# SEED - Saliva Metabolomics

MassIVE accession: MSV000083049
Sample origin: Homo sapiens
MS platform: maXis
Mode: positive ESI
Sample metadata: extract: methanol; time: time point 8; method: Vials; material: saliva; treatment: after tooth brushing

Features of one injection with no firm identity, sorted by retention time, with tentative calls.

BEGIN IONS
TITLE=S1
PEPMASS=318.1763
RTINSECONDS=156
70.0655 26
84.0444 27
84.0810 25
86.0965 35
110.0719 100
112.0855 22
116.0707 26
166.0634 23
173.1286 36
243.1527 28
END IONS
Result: By mass alone: 116.0707 C5H10NO2+, 86.0965 C5H12N+, 84.0810 C5H10N+, 84.0444 C4H6NO+, 70.0655 C4H8N+. No formula scored well. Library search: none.

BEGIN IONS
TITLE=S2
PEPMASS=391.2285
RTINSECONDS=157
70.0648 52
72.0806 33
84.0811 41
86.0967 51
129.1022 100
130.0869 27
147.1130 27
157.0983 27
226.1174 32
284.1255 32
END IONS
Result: By mass alone: 147.1130 C6H15N2O2+, 130.0869 C6H12NO2+, 86.0967 C5H12N+, 84.0811 C5H10N+, 72.0806 C4H10N+, 70.0648 C4H8N+. No formula scored well. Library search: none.

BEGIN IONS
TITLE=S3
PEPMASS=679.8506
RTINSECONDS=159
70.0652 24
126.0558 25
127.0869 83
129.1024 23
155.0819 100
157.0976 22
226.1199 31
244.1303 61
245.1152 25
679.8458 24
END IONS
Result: By mass alone: 126.0558 C6H8NO2+, 70.0652 C4H8N+. No formula scored well. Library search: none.

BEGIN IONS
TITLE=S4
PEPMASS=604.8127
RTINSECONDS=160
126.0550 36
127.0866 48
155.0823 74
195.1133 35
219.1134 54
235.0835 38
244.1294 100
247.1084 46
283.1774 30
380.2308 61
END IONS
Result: No formula scored well. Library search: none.

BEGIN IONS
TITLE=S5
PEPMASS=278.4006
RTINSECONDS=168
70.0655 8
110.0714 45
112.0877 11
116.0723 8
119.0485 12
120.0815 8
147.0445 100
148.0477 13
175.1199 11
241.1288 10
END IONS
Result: By mass alone: 70.0655 C4H8N+. No formula scored well. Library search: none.

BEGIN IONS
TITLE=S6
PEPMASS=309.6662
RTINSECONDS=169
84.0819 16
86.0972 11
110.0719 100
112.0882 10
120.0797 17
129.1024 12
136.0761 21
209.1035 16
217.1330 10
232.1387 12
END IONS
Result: By mass alone: 86.0972 C5H12N+, 84.0819 C5H10N+. No formula scored well. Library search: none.

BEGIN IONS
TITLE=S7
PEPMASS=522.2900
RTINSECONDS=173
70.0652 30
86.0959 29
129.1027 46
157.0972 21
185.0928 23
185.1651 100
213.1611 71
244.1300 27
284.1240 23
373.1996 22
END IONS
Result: By mass alone: 129.1027 C6H13N2O+, 86.0959 C5H12N+, 70.0652 C4H8N+. No formula scored well. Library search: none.

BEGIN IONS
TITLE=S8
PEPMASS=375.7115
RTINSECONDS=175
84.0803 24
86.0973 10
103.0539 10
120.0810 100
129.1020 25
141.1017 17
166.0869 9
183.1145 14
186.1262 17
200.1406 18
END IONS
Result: By mass alone: 120.0810 C8H10N+, 103.0539 C8H7+, 86.0973 C5H12N+, 84.0803 C5H10N+. No formula scored well. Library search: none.

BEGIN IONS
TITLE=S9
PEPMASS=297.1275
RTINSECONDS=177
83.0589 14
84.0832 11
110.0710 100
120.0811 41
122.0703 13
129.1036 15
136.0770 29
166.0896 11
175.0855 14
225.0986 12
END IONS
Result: By mass alone: 120.0811 C8H10N+, 110.0710 C5H8N3+. No formula scored well. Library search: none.

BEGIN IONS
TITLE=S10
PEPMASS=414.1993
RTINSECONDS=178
110.0714 100 C5H8N3+
115.0506 28 C4H7N2O2+
157.0608 51 C6H9N2O3+
175.0713 18 C6H11N2O4+
181.1089 20
203.0672 15
209.1039 38
223.1562 23 C13H21NO2+•
251.1501 19
384.1875 18
END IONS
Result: Best ion formula, uncertain: C20H29N3NaO5+. This ion alone may not settle the call.

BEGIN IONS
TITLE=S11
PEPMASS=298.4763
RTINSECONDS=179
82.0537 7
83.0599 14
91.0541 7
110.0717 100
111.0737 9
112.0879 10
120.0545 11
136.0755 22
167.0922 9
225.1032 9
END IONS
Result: By mass alone: 91.0541 C7H7+, 83.0599 C4H7N2+. No formula scored well. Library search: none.

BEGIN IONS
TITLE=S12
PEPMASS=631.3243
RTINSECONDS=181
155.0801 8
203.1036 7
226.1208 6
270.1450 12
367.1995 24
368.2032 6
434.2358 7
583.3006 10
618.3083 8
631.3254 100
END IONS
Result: No formula scored well. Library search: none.

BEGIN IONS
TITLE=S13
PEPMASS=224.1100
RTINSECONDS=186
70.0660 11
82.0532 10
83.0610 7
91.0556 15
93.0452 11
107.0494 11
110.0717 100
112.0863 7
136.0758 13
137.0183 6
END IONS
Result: By mass alone: 112.0863 C5H10N3+, 70.0660 C4H8N+. No formula scored well. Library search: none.

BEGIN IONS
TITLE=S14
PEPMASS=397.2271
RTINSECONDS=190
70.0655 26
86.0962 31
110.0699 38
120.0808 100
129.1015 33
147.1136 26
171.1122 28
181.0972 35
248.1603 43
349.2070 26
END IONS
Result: By mass alone: 120.0808 C8H10N+, 86.0962 C5H12N+, 70.0655 C4H8N+. No formula scored well. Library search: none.

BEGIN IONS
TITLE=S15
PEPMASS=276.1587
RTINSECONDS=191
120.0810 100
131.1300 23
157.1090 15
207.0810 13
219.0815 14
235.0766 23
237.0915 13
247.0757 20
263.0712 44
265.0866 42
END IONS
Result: By mass alone: 131.1300 C5H15N4+, 120.0810 C8H10N+. No formula scored well. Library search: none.

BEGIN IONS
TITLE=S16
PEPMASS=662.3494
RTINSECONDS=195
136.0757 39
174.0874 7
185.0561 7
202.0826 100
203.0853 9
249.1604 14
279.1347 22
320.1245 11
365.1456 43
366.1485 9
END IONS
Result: By mass alone: 174.0874 C6H12N3O3+. No formula scored well. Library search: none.

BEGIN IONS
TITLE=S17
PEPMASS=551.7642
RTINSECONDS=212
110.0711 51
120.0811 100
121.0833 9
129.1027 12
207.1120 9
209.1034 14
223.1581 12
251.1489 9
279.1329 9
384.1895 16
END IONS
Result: By mass alone: 129.1027 C6H13N2O+, 120.0811 C8H10N+, 110.0711 C5H8N3+. No formula scored well. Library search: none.

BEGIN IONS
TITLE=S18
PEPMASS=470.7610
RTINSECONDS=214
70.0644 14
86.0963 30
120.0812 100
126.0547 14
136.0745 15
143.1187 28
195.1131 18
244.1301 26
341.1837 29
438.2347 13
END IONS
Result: By mass alone: 143.1187 C7H15N2O+, 120.0812 C8H10N+, 86.0963 C5H12N+, 70.0644 C4H8N+. No formula scored well. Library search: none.

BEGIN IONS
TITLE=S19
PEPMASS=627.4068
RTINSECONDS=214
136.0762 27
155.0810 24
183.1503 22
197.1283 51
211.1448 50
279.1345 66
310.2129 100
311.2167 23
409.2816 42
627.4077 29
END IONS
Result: By mass alone: 136.0762 C8H10NO+. No formula scored well. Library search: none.

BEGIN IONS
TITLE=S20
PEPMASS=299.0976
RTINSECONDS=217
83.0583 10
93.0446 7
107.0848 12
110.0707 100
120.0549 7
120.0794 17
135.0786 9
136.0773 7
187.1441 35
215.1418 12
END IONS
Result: By mass alone: 110.0707 C5H8N3+, 93.0446 C5H5N2+. No formula scored well. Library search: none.

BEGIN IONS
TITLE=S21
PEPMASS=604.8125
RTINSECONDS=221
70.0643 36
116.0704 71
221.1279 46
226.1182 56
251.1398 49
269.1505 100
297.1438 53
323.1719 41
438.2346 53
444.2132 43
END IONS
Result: By mass alone: 116.0704 C5H10NO2+. No formula scored well. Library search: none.

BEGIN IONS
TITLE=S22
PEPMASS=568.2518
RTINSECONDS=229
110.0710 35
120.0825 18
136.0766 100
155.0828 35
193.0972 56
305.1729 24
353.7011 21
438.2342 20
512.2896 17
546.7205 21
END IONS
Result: By mass alone: 136.0766 C8H10NO+, 110.0710 C5H8N3+. No formula scored well. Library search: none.

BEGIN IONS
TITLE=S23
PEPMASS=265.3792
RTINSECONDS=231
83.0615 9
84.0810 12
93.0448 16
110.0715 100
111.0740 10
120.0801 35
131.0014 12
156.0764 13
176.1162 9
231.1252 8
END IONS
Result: No formula scored well. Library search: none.

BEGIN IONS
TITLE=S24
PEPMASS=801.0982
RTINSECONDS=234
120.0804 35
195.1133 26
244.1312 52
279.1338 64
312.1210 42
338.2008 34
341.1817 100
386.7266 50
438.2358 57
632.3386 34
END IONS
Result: By mass alone: 120.0804 C8H10N+. No formula scored well. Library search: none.

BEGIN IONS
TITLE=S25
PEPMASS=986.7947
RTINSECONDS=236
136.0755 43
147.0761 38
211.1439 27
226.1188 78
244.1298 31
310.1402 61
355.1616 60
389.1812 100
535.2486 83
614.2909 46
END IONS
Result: By mass alone: 147.0761 C5H11N2O3+. No formula scored well. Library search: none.

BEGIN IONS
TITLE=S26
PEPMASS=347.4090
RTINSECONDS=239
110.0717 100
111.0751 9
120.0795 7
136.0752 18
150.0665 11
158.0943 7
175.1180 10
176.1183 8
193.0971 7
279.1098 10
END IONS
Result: No formula scored well. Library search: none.

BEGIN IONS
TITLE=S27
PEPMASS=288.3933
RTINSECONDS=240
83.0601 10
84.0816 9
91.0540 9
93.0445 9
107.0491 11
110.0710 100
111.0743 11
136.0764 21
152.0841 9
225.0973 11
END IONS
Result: By mass alone: 84.0816 C5H10N+, 83.0601 C4H7N2+. No formula scored well. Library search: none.

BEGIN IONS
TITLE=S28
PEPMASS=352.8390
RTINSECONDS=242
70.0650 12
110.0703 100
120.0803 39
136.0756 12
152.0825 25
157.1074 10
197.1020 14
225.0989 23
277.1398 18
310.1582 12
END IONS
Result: By mass alone: 120.0803 C8H10N+, 70.0650 C4H8N+. No formula scored well. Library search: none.

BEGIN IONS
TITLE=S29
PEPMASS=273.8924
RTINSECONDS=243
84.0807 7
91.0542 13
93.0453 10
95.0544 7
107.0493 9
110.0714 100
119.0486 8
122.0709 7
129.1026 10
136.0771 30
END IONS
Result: No formula scored well. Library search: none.

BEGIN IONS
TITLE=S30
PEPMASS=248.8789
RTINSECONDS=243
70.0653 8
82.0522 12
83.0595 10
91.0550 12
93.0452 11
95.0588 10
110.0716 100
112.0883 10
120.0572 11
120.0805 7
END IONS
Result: No formula scored well. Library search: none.

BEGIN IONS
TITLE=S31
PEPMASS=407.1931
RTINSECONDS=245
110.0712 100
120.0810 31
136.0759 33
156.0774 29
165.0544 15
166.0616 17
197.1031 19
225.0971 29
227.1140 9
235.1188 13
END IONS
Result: By mass alone: 120.0810 C8H10N+, 110.0712 C5H8N3+. Ranked ion formulas (unconfirmed): C19H27N4O6+ (86% of fragment height). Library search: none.

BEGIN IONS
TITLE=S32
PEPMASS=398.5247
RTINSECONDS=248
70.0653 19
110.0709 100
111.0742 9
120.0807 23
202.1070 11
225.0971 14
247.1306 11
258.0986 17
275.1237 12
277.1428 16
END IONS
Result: By mass alone: 120.0807 C8H10N+, 110.0709 C5H8N3+, 70.0653 C4H8N+. No formula scored well. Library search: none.

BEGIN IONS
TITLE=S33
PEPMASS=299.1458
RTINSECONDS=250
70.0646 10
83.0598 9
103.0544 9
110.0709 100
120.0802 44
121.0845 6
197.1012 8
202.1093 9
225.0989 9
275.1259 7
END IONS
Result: By mass alone: 120.0802 C8H10N+, 110.0709 C5H8N3+, 103.0544 C8H7+, 83.0598 C4H7N2+, 70.0646 C4H8N+. No formula scored well. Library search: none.

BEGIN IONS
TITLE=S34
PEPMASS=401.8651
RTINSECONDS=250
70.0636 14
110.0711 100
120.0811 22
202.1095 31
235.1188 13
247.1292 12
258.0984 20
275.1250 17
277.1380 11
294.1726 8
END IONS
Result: By mass alone: 120.0811 C8H10N+, 110.0711 C5H8N3+. No formula scored well. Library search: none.
